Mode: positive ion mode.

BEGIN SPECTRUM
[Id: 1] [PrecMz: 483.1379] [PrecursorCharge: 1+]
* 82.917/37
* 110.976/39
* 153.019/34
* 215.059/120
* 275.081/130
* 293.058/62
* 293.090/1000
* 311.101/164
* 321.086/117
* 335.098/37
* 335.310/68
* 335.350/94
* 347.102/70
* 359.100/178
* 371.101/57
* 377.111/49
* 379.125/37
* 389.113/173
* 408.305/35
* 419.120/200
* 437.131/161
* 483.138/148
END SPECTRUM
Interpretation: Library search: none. Formula candidates: C17H28N2O12P+, score 0.26. Precursor loses C6H10O5 to 321.086. It comes off at 3.7 min.

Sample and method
Species: Arctostaphylos uva-ursi
Mass spectrometer: Orbitrap Fusion
Study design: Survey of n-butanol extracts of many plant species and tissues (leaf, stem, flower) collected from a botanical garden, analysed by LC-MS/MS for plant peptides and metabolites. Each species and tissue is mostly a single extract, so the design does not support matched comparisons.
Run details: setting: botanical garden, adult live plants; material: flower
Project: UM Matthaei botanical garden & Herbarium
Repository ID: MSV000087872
